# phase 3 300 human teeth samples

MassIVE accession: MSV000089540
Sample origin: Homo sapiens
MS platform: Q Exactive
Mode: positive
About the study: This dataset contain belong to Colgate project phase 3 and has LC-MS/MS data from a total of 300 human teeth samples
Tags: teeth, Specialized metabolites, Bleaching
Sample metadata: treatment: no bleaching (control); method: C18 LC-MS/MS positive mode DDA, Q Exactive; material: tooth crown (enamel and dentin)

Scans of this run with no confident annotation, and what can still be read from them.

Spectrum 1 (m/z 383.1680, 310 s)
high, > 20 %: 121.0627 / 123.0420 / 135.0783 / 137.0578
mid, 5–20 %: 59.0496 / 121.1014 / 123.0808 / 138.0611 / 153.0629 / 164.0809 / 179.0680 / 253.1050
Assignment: Ion C17H28NaO8+, likely [M+Na]+ of C17H28O8; structure open. A better scan would help confirm this. Confidence 0.82.
Fragment ions: 253.1050 C11H18NaO5+; 179.0680 C8H12NaO3+; 137.0578 C6H10NaO2+; 135.0783 C7H12NaO+; 123.0808 C8H11O+; 123.0420 C5H8NaO2+; 121.1014 C9H13+; 121.0627 C6H10NaO+; 59.0496 C3H7O+

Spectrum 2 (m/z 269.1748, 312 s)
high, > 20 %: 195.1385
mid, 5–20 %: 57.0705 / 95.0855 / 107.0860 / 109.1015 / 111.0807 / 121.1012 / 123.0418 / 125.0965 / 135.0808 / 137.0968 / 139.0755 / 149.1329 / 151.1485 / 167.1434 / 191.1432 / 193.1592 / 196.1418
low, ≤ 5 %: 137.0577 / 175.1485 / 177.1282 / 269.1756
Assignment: Ion C15H25O4+, likely [M+H]+ of C15H24O4; structure open. Confidence 0.89.
Fragment ions: 269.1756 C15H25O4+ precursor; 195.1385 C12H19O2+ loss of C3H6O2; 193.1592 C13H21O+ loss of C2H4O3; 191.1432 C13H19O+ loss of C2H6O3; 177.1282 C12H17O+ loss of C3H8O3; 175.1485 C13H19+ loss of C2H6O4; 167.1434 C11H19O+; 151.1485 C11H19+; 149.1329 C11H17+; 139.0755 C8H11O2+; 137.0968 C9H13O+; 135.0808 C9H11O+; 125.0965 C8H13O+; 121.1012 C9H13+; 111.0807 C7H11O+; 109.1015 C8H13+; 107.0860 C8H11+; 95.0855 C7H11+; 57.0705 C4H9+

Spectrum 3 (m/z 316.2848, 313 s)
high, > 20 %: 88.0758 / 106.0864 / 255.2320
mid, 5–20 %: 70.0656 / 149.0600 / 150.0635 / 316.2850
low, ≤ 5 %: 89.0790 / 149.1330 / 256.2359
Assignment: [M+H]+ of C18H37NO3; probably N,N-bis(2-hydroxyethyl)tetradecanamide, CCCCCCCCCCCCCC(=O)N(CCO)CCO or a near isomer. Class: Fatty Acyls. Confidence 0.71.
Candidates for C18H37NO3 [M+H]+, with the chance of each: N,N-bis(2-hydroxyethyl)tetradecanamide, CCCCCCCCCCCCCC(=O)N(CCO)CCO (71%); not listed (29%)
Fragment ions: 316.2850 C18H38NO3+ precursor; 255.2320 C16H31O2+ loss of C2H7NO; 106.0864 C4H12NO2+; 88.0758 C4H10NO+; 70.0656 C4H8N+

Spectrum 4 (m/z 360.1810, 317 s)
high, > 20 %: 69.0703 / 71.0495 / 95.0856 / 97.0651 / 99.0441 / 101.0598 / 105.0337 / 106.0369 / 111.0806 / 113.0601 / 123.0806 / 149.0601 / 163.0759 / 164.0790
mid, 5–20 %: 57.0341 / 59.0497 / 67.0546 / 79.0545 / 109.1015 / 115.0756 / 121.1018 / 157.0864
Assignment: Tentatively Di(propylene glycol) dibenzoate, CC(COCC(C)OC(=O)c1ccccc1)OC(=O)c1ccccc1 or a related isomer (C20H22O5, [M+NH4]+). Class: Benzene and substituted derivatives. Confidence 0.70.
Candidates for C20H22O5 [M+NH4]+, with the chance of each: Di(propylene glycol) dibenzoate, CC(COCC(C)OC(=O)c1ccccc1)OC(=O)c1ccccc1 (28%); 2-(2-benzoyloxypropoxy)propyl benzoate, CC(COC(=O)c1ccccc1)OCC(C)OC(=O)c1ccccc1 (11%); 2-(1-benzoyloxypropan-2-yloxy)propyl benzoate, CC(COC(=O)c1ccccc1)OC(C)COC(=O)c1ccccc1 (4%); 3-(3-benzoyloxypropoxy)propyl benzoate, O=C(OCCCOCCCOC(=O)c1ccccc1)c1ccccc1 (4%); not listed (53%)
Fragment ions: 163.0759 C10H11O2+; 157.0864 C8H13O3+; 149.0601 C9H9O2+; 123.0806 C8H11O+; 121.1018 C9H13+; 115.0756 C6H11O2+; 113.0601 C6H9O2+; 111.0806 C7H11O+; 109.1015 C8H13+; 105.0337 C7H5O+; 101.0598 C5H9O2+; 99.0441 C5H7O2+; 97.0651 C6H9O+; 95.0856 C7H11+; 79.0545 C6H7+; 71.0495 C4H7O+; 69.0703 C5H9+; 67.0546 C5H7+; 59.0497 C3H7O+; 57.0341 C3H5O+

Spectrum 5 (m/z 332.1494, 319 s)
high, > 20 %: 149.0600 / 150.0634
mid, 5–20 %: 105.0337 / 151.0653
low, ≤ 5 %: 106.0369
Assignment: Ion formula C18H22NO5+; adduct and structure open. A better scan would help confirm this. Some main peaks are unassigned, so the spectrum may be mixed.

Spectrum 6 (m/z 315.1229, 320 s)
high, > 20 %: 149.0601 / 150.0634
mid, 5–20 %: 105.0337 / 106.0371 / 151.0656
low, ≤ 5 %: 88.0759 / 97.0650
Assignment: [M+H]+ of C18H18O5, probably Diethylene glycol dibenzoate, O=C(OCCOCCOC(=O)c1ccccc1)c1ccccc1. Confidence 0.82.
Candidates for C18H18O5 [M+H]+, with the chance of each: Diethylene glycol dibenzoate, O=C(OCCOCCOC(=O)c1ccccc1)c1ccccc1 (82%); not listed (18%)
Fragment ions: 149.0601 C9H9O2+; 105.0337 C7H5O+ benzoyl

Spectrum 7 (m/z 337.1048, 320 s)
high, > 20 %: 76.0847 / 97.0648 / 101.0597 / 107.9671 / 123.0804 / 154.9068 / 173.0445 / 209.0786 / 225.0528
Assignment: Ion formula probably C18H18NaO5+. Confidence 0.69.
Candidates for C18H18O5 [M+Na]+, with the chance of each: 4-[2-[2-(4-formylphenoxy)ethoxy]ethoxy]benzaldehyde, O=Cc1ccc(OCCOCCOc2ccc(C=O)cc2)cc1 (10%); not listed (90%)
Fragment ions: 225.0528 C12H10NaO3+; 173.0445 C7H9O5+; 123.0804 C8H11O+; 101.0597 C5H9O2+; 97.0648 C6H9O+

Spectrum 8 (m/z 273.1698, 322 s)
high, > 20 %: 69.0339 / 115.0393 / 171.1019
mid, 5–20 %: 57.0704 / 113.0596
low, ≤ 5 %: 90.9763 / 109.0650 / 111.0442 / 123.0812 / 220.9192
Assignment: Tentatively dibutyl oxolane-2,5-dicarboxylate, CCCCOC(=O)C1CCC(C(=O)OCCCC)O1 (C14H24O5, [M+H]+). Confidence 0.55.
Candidates for C14H24O5 [M+H]+, with the chance of each: dibutyl oxolane-2,5-dicarboxylate, CCCCOC(=O)C1CCC(C(=O)OCCCC)O1 (55%); bis(2-methylpropyl) oxolane-2,5-dicarboxylate, CC(C)COC(=O)C1CCC(C(=O)OCC(C)C)O1 (6%); not listed (39%)
Fragment ions: 171.1019 C9H15O3+; 115.0393 C5H7O3+; 113.0596 C6H9O2+; 69.0339 C4H5O+; 57.0704 C4H9+
